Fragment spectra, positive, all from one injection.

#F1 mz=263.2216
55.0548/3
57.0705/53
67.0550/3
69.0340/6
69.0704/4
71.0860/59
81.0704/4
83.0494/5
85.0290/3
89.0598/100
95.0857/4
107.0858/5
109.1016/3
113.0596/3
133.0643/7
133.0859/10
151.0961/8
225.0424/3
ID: Tentatively 2-[2-(2-octoxyethoxy)ethoxy]ethanol, CCCCCCCCOCCOCCOCCO (C14H30O4, [M+H]+). Estimated probability 0.69.
Peak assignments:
- 57.0705 C4H9+
- 69.0340 C4H5O+
- 69.0704 C5H9+
- 71.0860 C5H11+
- 83.0494 C5H7O+
- 107.0858 C8H11+
- 151.0961 C6H15O4+
Candidates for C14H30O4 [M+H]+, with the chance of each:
- 2-[2-(2-octoxyethoxy)ethoxy]ethanol, CCCCCCCCOCCOCCOCCO 0.69
- 2-[2-[2-(2-ethylhexoxy)ethoxy]ethoxy]ethanol, CCCCC(CC)COCCOCCOCCO 0.04
- not listed 0.27

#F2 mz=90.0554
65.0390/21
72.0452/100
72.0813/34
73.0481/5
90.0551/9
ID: C3H8NO2+; most likely C3H7NO2 as [M+H]+. No structure assigned. Estimated probability 0.89.
Peak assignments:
- 72.0452 C3H6NO+
- 90.0551 precursor
Candidates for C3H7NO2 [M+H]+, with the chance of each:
- Alanine, CC(N)C(=O)O 0.13
- 1-amino-1-hydroxypropan-2-one, CC(=O)C(N)O 0.04
- not listed 0.83

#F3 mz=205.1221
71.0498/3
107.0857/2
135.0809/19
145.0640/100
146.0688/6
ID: Tentative composition C13H17O2+.

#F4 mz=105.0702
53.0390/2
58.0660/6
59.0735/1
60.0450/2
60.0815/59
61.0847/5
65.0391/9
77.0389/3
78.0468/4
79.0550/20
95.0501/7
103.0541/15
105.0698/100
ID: Ion formula C8H9+; adduct and structure open.

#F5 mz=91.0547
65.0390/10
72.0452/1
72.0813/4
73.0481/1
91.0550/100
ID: Tentative composition C7H7+. Estimated probability 0.65.
Peak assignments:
- 65.0390 C5H5+
- 91.0550 precursor

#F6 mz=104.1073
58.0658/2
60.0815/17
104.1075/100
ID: [M]+ of C5H14NO, probably Choline, C[N+](C)(C)CCO. Class: Organonitrogen compounds. Estimated probability 0.78.
Peak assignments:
- 58.0658 C3H8N+ dimethyliminium
- 60.0815 C3H10N+ protonated trimethylamine
- 104.1075 precursor
Candidates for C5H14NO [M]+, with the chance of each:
- Choline, C[N+](C)(C)CCO 0.78
- not listed 0.22

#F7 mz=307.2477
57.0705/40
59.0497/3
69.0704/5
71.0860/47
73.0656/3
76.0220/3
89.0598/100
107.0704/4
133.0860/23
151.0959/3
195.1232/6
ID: [M+H]+ of C16H34O5, probably CCCCCCCCOCCOCCOCCOCCO. Class: Organooxygen compounds. Estimated probability 0.82.
Peak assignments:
- 57.0705 C4H9+ (piece *CCCC)
- 69.0704 C5H9+
- 71.0860 C5H11+ (piece *CCCCC)
- 89.0598 C4H9O2+ (piece *CCOCCO)
- 133.0860 C6H13O3+ (piece *CCOCCOCCO)
- 195.1232 C8H19O5+ (piece *OCCOCCOCCOCCO)
Candidates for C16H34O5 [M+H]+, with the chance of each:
- CCCCCCCCOCCOCCOCCOCCO 0.82
- not listed 0.18

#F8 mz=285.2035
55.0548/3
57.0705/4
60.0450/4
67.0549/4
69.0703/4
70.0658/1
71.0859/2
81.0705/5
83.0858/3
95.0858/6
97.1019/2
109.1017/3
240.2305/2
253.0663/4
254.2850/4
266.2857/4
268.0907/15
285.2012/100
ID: By mass alone: 83.0858 C6H11+, 81.0705 C6H9+, 71.0859 C5H11+, 70.0658 C4H8N+, 69.0703 C5H9+, 67.0549 C5H7+, 60.0450 C2H6NO+, 57.0705 C4H9+, 55.0548 C4H7+.

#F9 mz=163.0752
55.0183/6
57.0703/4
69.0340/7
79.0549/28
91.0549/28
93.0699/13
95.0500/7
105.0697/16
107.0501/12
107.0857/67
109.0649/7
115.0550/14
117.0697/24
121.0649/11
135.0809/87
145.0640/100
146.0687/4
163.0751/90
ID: Ion formula C10H11O2+; adduct and structure open. Estimated probability 1.00.
Peak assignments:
- 55.0183 C3H3O+
- 69.0340 C4H5O+
- 79.0549 C6H7+
- 91.0549 C7H7+
- 93.0699 C7H9+
- 95.0500 C6H7O+
- 105.0697 C8H9+
- 107.0501 C7H7O+
- 107.0857 C8H11+
- 109.0649 C7H9O+
- 115.0550 C9H7+
- 117.0697 C9H9+
- 121.0649 C8H9O+
- 135.0809 C9H11O+
- 163.0751 precursor

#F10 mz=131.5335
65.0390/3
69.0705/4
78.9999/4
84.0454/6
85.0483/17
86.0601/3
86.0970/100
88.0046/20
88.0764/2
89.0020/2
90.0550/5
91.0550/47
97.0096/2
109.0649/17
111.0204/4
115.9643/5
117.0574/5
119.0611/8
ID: Unknown.

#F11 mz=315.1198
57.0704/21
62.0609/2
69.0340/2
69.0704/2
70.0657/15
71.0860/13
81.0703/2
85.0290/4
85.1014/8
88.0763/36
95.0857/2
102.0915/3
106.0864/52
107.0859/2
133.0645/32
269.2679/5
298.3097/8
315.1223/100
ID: By mass alone: 106.0864 C4H12NO2+, 102.0915 C5H12NO+, 88.0763 C4H10NO+, 85.1014 C6H13+, 85.0290 C4H5O2+, 71.0860 C5H11+, 70.0657 C4H8N+, 57.0704 C4H9+. Often a marker: 70.0657 (proline immonium); isomers are possible.

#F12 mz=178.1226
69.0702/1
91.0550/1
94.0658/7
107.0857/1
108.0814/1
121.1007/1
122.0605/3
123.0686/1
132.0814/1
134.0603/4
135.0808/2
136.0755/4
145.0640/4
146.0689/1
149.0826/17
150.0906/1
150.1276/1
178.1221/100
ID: C11H16NO+; most likely C11H15NO as [M+H]+. No structure assigned.

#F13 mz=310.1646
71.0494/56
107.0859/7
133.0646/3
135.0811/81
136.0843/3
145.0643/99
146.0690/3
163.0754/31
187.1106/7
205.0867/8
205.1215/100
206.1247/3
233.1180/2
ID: C16H24NO5+; most likely C16H20O5 as [M+NH4]+. No structure assigned. Estimated probability 0.98.
Peak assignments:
- 71.0494 C4H7O+
- 107.0859 C8H11+
- 135.0811 C9H11O+
- 145.0643 C10H9O+
- 163.0754 C10H11O2+
- 205.0867 C12H13O3+

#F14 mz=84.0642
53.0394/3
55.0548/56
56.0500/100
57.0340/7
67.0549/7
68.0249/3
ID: No confident match or formula.

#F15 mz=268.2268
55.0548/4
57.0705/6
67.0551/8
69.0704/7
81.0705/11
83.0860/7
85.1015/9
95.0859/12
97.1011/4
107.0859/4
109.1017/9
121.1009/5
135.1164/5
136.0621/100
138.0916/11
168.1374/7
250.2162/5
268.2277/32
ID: Ion formula C16H30NO2+; adduct and structure open. Some main peaks are unassigned, so the spectrum may be mixed.

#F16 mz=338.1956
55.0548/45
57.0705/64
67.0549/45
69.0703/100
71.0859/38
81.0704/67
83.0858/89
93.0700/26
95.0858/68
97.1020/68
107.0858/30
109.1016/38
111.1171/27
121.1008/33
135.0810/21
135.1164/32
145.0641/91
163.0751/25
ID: Precursor loses C8H13NO5 to 135.1164. By mass alone: 135.0810 C9H11O+, 111.1171 C8H15+, 109.1016 C8H13+, 107.0858 C8H11+, 97.1020 C7H13+, 95.0858 C7H11+, 93.0700 C7H9+, 83.0858 C6H11+, 81.0704 C6H9+, 71.0859 C5H11+, 69.0703 C5H9+, 67.0549 C5H7+, 57.0705 C4H9+, 55.0548 C4H7+.

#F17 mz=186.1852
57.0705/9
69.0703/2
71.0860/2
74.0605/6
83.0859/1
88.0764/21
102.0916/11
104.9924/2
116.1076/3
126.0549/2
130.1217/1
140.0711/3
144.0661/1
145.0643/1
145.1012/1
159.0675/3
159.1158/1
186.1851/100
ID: Tentatively undecanamide, CCCCCCCCCCC(N)=O or a related isomer (C11H23NO, [M+H]+). Class: Fatty Acyls. Estimated probability 0.70.
Peak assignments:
- 57.0705 C4H9+
- 69.0703 C5H9+
- 71.0860 C5H11+
- 74.0605 C3H8NO+
- 83.0859 C6H11+
- 88.0764 C4H10NO+
- 102.0916 C5H12NO+
- 116.1076 C6H14NO+
- 186.1851 precursor
Candidates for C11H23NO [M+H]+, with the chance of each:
- undecanamide, CCCCCCCCCCC(N)=O 0.70
- not listed 0.30

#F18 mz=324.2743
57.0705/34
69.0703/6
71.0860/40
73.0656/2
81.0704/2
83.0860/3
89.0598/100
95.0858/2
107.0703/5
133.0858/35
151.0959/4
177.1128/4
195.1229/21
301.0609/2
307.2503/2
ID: Tentatively CCCCCCCCOCCOCCOCCOCCO (C16H34O5, [M+NH4]+). Class: Organooxygen compounds. Estimated probability 0.64.
Peak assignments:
- 57.0705 C4H9+
- 69.0703 C5H9+
- 71.0860 C5H11+
- 89.0598 C4H9O2+
- 107.0703 C4H11O3+
- 133.0858 C6H13O3+
- 177.1128 C8H17O4+
- 195.1229 C8H19O5+
Candidates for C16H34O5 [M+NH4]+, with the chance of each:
- CCCCCCCCOCCOCCOCCOCCO 0.64
- not listed 0.36

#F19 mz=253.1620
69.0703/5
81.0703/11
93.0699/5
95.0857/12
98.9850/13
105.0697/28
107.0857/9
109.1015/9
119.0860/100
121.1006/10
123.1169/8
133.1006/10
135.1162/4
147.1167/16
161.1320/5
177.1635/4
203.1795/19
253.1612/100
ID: Tentative formulas, best first: C15H25OS+ (score 0.51, explains 66%). Assuming C15H25OS+: fragments: 203.1795 C15H23+, 177.1635 C13H21+, 161.1320 C12H17+, 147.1167 C11H15+, 133.1006 C10H13+, 123.1169 C9H15+, 121.1006 C9H13+, 119.0860 C9H11+, 109.1015 C8H13+, 107.0857 C8H11+, 105.0697 C8H9+, 95.0857 C7H11+, 93.0699 C7H9+, 81.0703 C6H9+, 69.0703 C5H9+.

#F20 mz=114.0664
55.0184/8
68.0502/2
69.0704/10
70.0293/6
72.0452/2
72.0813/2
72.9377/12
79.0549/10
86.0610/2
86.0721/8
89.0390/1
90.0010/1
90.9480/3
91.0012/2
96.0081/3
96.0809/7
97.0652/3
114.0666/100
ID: C4H8N3O+; most likely C4H7N3O as [M+H]+. No structure assigned.

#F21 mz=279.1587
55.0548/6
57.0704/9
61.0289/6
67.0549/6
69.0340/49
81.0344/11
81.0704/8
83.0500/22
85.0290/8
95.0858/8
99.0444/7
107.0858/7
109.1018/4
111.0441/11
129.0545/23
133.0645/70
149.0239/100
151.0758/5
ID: C16H23O4+; most likely C16H22O4 as [M+H]+. No structure assigned. Estimated probability 0.82.
Peak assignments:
- 55.0548 C4H7+
- 57.0704 C4H9+
- 61.0289 C2H5O2+
- 67.0549 C5H7+
- 69.0340 C4H5O+
- 81.0344 C5H5O+
- 81.0704 C6H9+
- 83.0500 C5H7O+
- 85.0290 C4H5O2+
- 95.0858 C7H11+
- 99.0444 C5H7O2+
- 107.0858 C8H11+
- 111.0441 C6H7O2+
- 129.0545 C6H9O3+
- 133.0645 C9H9O+
- 149.0239 C8H5O3+
- 151.0758 C9H11O2+

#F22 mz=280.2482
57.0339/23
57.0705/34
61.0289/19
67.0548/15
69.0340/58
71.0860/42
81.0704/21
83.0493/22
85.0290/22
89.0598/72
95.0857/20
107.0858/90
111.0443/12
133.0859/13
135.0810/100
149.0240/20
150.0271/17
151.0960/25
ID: Ion formula C14H34NO4+; adduct and structure open. This ion alone may not settle the call. Estimated probability 0.94.
Peak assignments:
- 57.0339 C3H5O+
- 57.0705 C4H9+
- 61.0289 C2H5O2+
- 67.0548 C5H7+
- 69.0340 C4H5O+
- 71.0860 C5H11+
- 81.0704 C6H9+
- 83.0493 C5H7O+
- 85.0290 C4H5O2+
- 95.0857 C7H11+
- 107.0858 C8H11+
- 151.0960 C6H15O4+

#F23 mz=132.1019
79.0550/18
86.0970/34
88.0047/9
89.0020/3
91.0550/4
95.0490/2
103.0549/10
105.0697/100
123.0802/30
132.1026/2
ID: C6H14NO2+; most likely C6H13NO2 as [M+H]+. No structure assigned. Some main peaks are unassigned, so the spectrum may be mixed.

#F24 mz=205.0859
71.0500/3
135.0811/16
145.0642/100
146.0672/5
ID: Tentative composition C12H13O3+. The call may need more than this one scan. Estimated probability 0.83.
Peak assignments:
- 135.0811 C9H11O+
- 145.0642 C10H9O+

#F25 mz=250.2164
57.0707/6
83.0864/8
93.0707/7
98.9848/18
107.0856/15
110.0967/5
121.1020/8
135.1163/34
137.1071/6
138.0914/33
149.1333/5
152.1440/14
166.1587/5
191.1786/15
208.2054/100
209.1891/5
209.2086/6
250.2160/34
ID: Ion formula C16H28NO+; adduct and structure open.

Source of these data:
Study organism: Rattus norvegicus
Acquired on: Thermo Q Exactive HF-X Orbitrap
Preparation in this study: Cells washed with PBS, quenched in methanol, extracted with methanol:water 4:1 by freeze-thaw, reconstituted in methanol:water 7:3. HSS T3 reversed-phase UPLC, Q Exactive HF-X, positive and negative ESI, full scan m/z 75-1000 with data-dependent MS2.
This injection: method: positive ion mode, reversed phase HSS T3; material: Rat H9C2 cell line; chromatography: Reversed phase; ACQUITY UPLC HSS T3 (100 x 2.1mm,1.8um)
Study: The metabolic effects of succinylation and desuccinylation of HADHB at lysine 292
